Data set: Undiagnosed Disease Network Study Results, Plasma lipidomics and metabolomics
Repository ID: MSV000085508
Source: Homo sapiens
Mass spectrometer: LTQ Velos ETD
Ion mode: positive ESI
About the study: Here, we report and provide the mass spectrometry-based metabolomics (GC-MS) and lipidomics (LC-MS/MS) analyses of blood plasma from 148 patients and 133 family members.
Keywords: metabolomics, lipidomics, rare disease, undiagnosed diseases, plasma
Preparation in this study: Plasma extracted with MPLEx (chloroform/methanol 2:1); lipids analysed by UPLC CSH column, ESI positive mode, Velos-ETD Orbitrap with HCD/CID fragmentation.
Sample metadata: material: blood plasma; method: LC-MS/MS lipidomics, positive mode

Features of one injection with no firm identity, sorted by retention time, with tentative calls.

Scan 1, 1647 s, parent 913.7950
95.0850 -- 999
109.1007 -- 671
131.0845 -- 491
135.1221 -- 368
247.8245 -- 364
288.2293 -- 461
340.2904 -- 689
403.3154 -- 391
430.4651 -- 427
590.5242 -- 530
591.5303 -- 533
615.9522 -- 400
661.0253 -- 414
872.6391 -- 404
Tentative composition C57H105N2O6+. This ion alone may not settle the call. Estimated probability 0.85.
Annotated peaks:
- 591.5303 = C33H71N2O6+
- 403.3154 = C21H43N2O5+
- 109.1007 = C8H13+
- 95.0850 = C7H11+

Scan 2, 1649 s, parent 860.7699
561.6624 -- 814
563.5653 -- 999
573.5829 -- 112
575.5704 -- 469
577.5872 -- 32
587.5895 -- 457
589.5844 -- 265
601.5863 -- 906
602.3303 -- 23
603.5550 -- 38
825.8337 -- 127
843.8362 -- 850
Tentative composition C54H102NO6+. A better scan would help confirm this.

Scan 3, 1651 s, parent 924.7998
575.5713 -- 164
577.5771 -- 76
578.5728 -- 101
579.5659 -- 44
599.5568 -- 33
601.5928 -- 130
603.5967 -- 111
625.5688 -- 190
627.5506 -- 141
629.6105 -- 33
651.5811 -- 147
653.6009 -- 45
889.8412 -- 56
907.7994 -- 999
Tentative composition C59H106NO6+. Estimated probability 0.80.
Annotated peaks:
- 907.7994 = C59H105NO5+•
- 601.5928 = C41H77O2+

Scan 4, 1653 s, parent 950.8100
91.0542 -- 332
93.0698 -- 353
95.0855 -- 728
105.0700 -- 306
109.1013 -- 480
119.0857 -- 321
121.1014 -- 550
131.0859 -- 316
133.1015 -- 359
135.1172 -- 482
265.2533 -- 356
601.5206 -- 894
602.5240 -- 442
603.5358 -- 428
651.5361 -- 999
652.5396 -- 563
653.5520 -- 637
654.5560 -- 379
Tentative composition C61H108NO6+.
Annotated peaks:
- 654.5560 = C43H74O4+•
- 653.5520 = C43H73O4+
- 651.5361 = C43H71O4+
- 603.5358 = C39H71O4+
- 601.5206 = C39H69O4+
- 265.2533 = C18H33O+
- 135.1172 = C10H15+
- 133.1015 = C10H13+
- 131.0859 = C10H11+
- 121.1014 = C9H13+
- 119.0857 = C9H11+
- 109.1013 = C8H13+
- 105.0700 = C8H9+
- 95.0855 = C7H11+
- 93.0698 = C7H9+
- 91.0542 = C7H7+

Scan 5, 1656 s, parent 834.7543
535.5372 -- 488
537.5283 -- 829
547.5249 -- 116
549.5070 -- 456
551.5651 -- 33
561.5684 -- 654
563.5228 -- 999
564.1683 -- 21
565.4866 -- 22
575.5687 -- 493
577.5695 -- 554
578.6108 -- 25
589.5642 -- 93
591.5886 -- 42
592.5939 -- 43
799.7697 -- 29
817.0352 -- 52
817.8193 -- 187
Tentative composition C52H100NO6+.

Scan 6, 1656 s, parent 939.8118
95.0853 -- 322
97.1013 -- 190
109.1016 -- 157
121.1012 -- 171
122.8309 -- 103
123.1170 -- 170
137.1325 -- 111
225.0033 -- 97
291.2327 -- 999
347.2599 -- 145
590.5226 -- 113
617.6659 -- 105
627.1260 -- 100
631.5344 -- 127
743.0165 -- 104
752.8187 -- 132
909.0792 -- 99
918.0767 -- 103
Tentative composition C59H107N2O6+. This ion alone may not settle the call. Estimated probability 0.83.
Annotated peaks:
- 347.2599 = C22H35O3+
- 291.2327 = C19H31O2+
- 137.1325 = C10H17+
- 123.1170 = C9H15+
- 121.1012 = C9H13+
- 109.1016 = C8H13+
- 97.1013 = C7H13+
- 95.0853 = C7H11+

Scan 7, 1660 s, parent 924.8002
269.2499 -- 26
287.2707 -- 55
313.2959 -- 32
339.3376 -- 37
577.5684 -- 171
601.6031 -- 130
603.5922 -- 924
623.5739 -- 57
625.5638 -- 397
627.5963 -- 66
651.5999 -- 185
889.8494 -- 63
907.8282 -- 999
Tentative composition C59H106NO6+. A better scan would help confirm this.

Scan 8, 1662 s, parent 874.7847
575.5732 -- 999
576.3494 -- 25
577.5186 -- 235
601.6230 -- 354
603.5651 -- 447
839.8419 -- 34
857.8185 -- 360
Tentative composition C55H104NO6+. A better scan would help confirm this.

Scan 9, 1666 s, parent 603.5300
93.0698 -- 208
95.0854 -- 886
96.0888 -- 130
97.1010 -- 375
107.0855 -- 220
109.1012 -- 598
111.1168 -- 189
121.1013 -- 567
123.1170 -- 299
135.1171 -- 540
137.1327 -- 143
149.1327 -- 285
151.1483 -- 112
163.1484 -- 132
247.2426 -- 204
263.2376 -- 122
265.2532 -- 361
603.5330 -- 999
Ranked ion formulas (unconfirmed): C34H71N2O6+ (score 0.57, explains 90%). Under C34H71N2O6+: fragment formulas: 265.2532 C18H33O+, 263.2376 C18H31O+, 247.2426 C18H31+, 163.1484 C12H19+, 151.1483 C11H19+, 149.1327 C11H17+, 137.1327 C10H17+, 135.1171 C10H15+, 123.1170 C9H15+, 121.1013 C9H13+, 111.1168 C8H15+, 109.1012 C8H13+, 107.0855 C8H11+, 97.1010 C7H13+, 95.0854 C7H11+, 93.0698 C7H9+. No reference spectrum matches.

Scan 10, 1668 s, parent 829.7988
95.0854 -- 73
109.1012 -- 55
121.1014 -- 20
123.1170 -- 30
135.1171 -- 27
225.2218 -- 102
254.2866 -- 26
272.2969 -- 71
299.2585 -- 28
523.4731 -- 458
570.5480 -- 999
By mass alone: 109.1012 C8H13+, 95.0854 C7H11+. No formula scored well. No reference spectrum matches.

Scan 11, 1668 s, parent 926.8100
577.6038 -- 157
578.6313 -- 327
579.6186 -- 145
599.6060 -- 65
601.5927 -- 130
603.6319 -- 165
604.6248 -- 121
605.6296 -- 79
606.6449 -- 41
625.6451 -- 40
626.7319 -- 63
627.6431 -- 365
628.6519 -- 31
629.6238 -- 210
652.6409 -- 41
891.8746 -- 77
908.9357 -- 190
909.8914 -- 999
Tentative composition C59H106NO6+. What was isolated is the M+2 isotope of that ion.

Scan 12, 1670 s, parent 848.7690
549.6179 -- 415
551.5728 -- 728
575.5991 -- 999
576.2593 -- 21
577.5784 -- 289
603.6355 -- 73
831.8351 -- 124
Ion formula C53H102NO6+; adduct and structure open. A better scan would help confirm this. Estimated probability 0.98.

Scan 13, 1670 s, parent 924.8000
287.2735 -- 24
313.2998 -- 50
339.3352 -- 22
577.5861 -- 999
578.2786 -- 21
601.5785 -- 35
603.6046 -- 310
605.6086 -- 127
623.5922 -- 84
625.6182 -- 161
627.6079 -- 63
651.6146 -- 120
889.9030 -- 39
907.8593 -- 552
Ion formula C59H106NO6+; adduct and structure open. A better scan would help confirm this.

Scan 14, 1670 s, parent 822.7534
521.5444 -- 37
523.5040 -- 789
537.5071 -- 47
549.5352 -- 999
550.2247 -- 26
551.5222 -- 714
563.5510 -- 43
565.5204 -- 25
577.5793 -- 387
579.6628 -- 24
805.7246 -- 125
Tentative composition C51H100NO6+. A better scan would help confirm this.

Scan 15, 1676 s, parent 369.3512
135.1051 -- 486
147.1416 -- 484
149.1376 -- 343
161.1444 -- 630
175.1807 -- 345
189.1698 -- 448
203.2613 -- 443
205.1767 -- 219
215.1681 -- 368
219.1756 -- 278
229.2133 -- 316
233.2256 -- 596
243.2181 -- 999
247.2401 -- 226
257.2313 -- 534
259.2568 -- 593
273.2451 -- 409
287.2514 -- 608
Ion formula C27H45+; adduct and structure open. A better scan would help confirm this. Some main peaks are unassigned, so the spectrum may be mixed.

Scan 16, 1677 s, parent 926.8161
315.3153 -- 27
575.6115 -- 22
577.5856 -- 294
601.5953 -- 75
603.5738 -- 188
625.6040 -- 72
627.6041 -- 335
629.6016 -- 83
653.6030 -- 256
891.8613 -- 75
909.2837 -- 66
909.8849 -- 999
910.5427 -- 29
Ion formula C59H108NO6+; adduct and structure open. A better scan would help confirm this. Some main peaks are unassigned, so the spectrum may be mixed.

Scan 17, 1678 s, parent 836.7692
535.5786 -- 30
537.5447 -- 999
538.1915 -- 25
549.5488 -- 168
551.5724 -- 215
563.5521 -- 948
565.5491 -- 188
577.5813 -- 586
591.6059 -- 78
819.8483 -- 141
Ion formula C52H102NO6+; adduct and structure open. A better scan would help confirm this.

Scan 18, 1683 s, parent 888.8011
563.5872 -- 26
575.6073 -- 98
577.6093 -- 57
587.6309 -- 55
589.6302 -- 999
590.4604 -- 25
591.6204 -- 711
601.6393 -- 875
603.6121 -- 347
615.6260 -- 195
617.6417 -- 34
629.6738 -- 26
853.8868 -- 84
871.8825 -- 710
Tentative composition C56H106NO6+. A better scan would help confirm this.

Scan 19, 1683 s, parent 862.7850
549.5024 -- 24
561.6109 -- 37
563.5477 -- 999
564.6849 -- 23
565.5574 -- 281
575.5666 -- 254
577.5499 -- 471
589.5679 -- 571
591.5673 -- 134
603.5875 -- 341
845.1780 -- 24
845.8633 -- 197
Ion formula C54H104NO6+; adduct and structure open. A better scan would help confirm this.

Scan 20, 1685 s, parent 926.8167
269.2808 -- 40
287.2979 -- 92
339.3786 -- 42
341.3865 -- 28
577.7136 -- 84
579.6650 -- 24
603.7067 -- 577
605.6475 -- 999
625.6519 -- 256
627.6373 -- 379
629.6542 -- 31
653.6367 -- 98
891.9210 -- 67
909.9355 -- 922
Tentative composition C59H108NO6+.

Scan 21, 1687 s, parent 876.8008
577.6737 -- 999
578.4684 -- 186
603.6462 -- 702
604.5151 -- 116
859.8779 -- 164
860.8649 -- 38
Ion formula C55H106NO6+; adduct and structure open. A better scan would help confirm this.

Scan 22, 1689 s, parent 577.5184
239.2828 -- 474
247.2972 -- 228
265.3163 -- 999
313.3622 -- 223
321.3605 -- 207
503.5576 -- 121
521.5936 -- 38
Tentative composition C37H69O4+. A better scan would help confirm this.

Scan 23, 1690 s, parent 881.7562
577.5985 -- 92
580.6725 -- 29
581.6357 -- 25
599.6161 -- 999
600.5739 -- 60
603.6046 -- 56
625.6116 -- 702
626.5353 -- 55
C55H102NaO6+; most likely C55H102O6 as [M+Na]+. No structure assigned. Class: Glycerolipids. A better scan would help confirm this. Estimated probability 0.90.
Annotated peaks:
- 625.6116 = C40H81O4+
- 603.6046 = C39H80NaO2+
- 599.6161 = C42H79O+

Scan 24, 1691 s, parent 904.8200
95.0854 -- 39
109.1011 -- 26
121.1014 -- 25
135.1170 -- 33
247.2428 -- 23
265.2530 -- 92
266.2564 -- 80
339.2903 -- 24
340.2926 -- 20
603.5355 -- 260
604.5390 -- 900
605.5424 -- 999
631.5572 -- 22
Tentative composition C57H108NO6+. What was isolated is the M+2 isotope of that ion.

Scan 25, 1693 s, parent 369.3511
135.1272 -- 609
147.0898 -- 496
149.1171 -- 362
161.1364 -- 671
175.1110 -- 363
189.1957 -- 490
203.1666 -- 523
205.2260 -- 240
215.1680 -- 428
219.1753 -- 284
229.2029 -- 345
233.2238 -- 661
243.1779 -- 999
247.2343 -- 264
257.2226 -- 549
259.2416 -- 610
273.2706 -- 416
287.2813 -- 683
Tentative composition C27H45+. A better scan would help confirm this. Some main peaks are unassigned, so the spectrum may be mixed.
